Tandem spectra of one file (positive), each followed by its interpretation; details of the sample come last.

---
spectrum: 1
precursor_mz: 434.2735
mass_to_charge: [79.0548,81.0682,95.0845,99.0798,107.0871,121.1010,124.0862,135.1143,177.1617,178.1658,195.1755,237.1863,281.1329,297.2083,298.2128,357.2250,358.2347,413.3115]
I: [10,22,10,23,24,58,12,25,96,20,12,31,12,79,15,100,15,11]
assignment: ["C6H7+",null,"C7H11+","C6H11O+",null,"C9H13+",null,null,null,null,null,null,null,"C20H27NO+•",null,"C19H33O6+",null,null]
Result: The ion is C21H40NO8+. This scan alone may not settle the call. Retention time: 5.7 min.

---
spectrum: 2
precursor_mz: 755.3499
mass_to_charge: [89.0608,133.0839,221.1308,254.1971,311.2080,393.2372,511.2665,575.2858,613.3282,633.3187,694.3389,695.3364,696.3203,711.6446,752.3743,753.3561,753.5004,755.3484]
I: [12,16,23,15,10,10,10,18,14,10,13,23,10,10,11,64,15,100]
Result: Best ion formula, uncertain: C35H56NaO16+. This ion alone may not settle the call. Retention time: 5.7 min.

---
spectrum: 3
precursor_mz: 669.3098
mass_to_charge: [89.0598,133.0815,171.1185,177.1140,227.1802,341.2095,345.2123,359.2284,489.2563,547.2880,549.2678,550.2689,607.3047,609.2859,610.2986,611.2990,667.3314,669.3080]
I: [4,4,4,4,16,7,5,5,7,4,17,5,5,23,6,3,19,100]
assignment: ["C4H9O2+",null,null,null,"C17H23+",null,null,null,"C20H41O13+",null,null,null,"C30H48NaO11+","C29H46NaO12+",null,"C29H48NaO12+",null,"precursor"]
Result: Best ion formula, uncertain: C31H50NaO14+. Retention time: 5.7 min.

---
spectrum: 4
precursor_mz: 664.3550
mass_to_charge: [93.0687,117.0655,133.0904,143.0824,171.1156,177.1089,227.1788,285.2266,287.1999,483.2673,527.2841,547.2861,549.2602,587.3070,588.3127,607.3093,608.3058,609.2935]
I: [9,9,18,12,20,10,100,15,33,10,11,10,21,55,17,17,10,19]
assignment: ["C7H9+",null,null,null,"C13H15+",null,"C17H23+",null,"C19H27O2+",null,"C27H43O10+","C30H43O9+",null,"C29H47O12+",null,null,null,null]
Result: Best ion formula, uncertain: C31H54NO14+. This ion alone may not settle the call. Retention time: 5.7 min.

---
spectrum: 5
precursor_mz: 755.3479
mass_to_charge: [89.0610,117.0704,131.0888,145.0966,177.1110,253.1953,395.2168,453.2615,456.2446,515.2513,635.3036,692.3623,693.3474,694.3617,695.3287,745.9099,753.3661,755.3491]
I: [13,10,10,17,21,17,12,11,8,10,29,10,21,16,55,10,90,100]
assignment: [null,"C9H9+",null,null,null,"C19H25+","C23H32NaO4+","C26H38NaO5+",null,null,null,null,"C34H54NaO13+",null,"C35H51O14+",null,null,"precursor"]
Result: Best ion formula, uncertain: C35H56NaO16+. This ion alone may not settle the call. Retention time: 5.7 min.

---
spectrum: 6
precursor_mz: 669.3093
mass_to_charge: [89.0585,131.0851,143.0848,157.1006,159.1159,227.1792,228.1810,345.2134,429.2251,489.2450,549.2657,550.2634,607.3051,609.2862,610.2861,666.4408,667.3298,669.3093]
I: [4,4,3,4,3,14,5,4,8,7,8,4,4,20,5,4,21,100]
assignment: [null,"C10H11+","C11H11+","C12H13+","C12H15+","C17H23+",null,null,"C23H34NaO6+","C25H38NaO8+",null,"C25H42O13+•","C30H48NaO11+","C29H46NaO12+",null,null,null,"precursor"]
Result: Best ion formula, uncertain: C31H50NaO14+. Retention time: 5.7 min.

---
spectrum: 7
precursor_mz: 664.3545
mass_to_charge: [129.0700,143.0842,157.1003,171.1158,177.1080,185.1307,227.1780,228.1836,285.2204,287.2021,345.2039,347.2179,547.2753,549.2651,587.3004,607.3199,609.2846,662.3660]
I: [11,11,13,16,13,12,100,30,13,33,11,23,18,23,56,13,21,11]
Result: Best ion formula, uncertain: C31H54NO14+. This ion alone may not settle the call. Retention time: 5.7 min.

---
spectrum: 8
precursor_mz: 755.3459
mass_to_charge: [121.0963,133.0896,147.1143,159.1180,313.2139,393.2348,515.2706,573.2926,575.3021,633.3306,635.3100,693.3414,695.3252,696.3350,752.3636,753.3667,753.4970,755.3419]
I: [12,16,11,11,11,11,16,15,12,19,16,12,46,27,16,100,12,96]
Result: Best ion formula, uncertain: C35H56NaO16+. This ion alone may not settle the call. Retention time: 5.7 min.

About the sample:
Source: Homo sapiens
Instrument: maXis impact HD
Extract: 90% ethanol-water
Material: stool (fecal swab)
Method: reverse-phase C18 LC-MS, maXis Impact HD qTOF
Dataset: American Gut Phase 1 - Metabolomics
